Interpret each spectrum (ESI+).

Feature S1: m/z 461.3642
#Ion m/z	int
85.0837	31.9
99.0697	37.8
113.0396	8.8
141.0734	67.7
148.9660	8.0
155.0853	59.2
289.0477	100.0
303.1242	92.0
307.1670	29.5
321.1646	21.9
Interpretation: Composition C29H49O4+; not identified further. A better scan would help confirm this. Much of the strong signal is not assigned to this ion. RT 16.9 min.

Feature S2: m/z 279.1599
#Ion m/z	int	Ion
137.0970	2.3
141.9096	2.0
149.0239	100.0	C8H5O3+
219.1003	2.3
219.1879	2.5
279.1581	16.4	precursor
Interpretation: C16H23O4+; most likely C16H22O4 as [M+H]+. No structure assigned. Class: Benzene and substituted derivatives. A better scan would help confirm this. RT 16.6 min.
Chance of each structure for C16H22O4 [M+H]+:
  Dibutyl phthalate, CCCCOC(=O)c1ccccc1C(=O)OCCCC: 0.30
  Diisobutyl phthalate, CC(C)COC(=O)c1ccccc1C(=O)OCC(C)C: 0.06
  Octyl hydrogen phthalate, CCCCCCCCOC(=O)c1ccccc1C(=O)O: 0.06
  something else: 0.58

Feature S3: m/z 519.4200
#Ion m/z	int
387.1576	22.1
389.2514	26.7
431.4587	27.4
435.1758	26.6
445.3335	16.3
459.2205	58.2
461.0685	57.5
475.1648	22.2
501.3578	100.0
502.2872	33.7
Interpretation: Best ion formula, uncertain: C31H55N2O4+. A better scan would help confirm this. RT 16.8 min.

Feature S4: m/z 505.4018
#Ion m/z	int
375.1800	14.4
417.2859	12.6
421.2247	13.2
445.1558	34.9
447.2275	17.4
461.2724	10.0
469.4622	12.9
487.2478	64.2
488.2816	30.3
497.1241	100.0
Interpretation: Best ion formula, uncertain: C30H53N2O4+. A better scan would help confirm this. Much of the strong signal is not assigned to this ion. RT 16.7 min.

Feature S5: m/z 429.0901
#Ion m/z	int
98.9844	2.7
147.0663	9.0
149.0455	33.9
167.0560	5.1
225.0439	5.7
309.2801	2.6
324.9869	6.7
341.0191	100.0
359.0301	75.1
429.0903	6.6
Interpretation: Reads as siloxane background ion. RT 16.4 min.

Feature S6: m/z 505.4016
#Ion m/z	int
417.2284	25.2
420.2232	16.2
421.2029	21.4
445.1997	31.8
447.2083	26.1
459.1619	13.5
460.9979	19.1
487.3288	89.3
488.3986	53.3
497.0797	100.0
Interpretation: Best ion formula, uncertain: C30H53N2O4+. A better scan would help confirm this. RT 16.6 min.

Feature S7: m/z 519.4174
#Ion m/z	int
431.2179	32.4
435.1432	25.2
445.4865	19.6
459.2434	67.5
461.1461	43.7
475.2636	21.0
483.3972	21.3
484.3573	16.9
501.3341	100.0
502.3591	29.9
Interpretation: Best ion formula, uncertain: C31H55N2O4+. A better scan would help confirm this. RT 16.5 min.

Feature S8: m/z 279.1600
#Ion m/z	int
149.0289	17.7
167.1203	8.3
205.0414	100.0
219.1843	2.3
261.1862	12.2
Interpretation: Best ion formula, uncertain: C16H23O4+. A better scan would help confirm this. Much of the strong signal is not assigned to this ion. RT 16.8 min.

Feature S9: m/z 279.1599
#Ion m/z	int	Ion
137.0972	2.7
149.0240	100.0	C8H5O3+
173.1349	2.0
261.1143	3.7
261.2211	3.2
279.1587	16.9	precursor
Interpretation: Tentatively Dibutyl phthalate, CCCCOC(=O)c1ccccc1C(=O)OCCCC or a related isomer (C16H22O4, [M+H]+). RT 16.4 min.
Chance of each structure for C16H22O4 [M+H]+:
  Dibutyl phthalate, CCCCOC(=O)c1ccccc1C(=O)OCCCC: 0.51
  Diisobutyl phthalate, CC(C)COC(=O)c1ccccc1C(=O)OCC(C)C: 0.07
  MEHP, CCCCC(CC)COC(=O)c1ccccc1C(=O)O: 0.05
  something else: 0.37

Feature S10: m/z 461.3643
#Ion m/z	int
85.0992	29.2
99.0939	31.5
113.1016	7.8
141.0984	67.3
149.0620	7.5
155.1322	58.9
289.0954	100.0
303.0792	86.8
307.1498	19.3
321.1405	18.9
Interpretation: Best ion formula, uncertain: C29H49O4+. A better scan would help confirm this. Much of the strong signal is not assigned to this ion. RT 16.7 min.

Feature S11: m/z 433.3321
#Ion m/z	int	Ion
98.9842	43.0
149.0238	100.0	C8H5O3+
156.9754	3.6
208.9542	4.6
210.9529	9.0
223.0094	3.6
270.9406	3.9
271.0965	4.6
291.0234	3.7
389.1510	3.5
Interpretation: Best ion formula, uncertain: C27H45O4+. RT 16.7 min.
Chance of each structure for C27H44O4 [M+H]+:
  2-O-decyl 1-O-nonyl benzene-1,2-dicarboxylate, CCCCCCCCCCOC(=O)c1ccccc1C(=O)OCCCCCCCCC: 0.16
  something else: 0.84

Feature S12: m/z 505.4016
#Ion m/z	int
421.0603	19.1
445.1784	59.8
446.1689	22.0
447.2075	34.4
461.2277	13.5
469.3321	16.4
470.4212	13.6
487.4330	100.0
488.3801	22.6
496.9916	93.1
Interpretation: Best ion formula, uncertain: C30H53N2O4+. A better scan would help confirm this. RT 16.8 min.

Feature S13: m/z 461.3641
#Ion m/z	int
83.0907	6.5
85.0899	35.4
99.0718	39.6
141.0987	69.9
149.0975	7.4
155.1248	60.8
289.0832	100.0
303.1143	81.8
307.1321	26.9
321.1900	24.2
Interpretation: Best ion formula, uncertain: C29H49O4+. A better scan would help confirm this. Much of the strong signal is not assigned to this ion. RT 16.4 min.

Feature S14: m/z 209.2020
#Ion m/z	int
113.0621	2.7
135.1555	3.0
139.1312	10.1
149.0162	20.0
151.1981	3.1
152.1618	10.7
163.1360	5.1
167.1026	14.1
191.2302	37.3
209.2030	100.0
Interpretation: Composition C13H25N2+; not identified further. A better scan would help confirm this. RT 16.8 min.

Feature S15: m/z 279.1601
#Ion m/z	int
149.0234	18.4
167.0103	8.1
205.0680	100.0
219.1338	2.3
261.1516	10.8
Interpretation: Composition C16H23O4+; not identified further. A better scan would help confirm this. Much of the strong signal is not assigned to this ion. RT 16.3 min.

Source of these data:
MS platform: LTQ Velos ETD
This injection: method: lipidomics LC-MS/MS positive mode; run type: blank
Dataset: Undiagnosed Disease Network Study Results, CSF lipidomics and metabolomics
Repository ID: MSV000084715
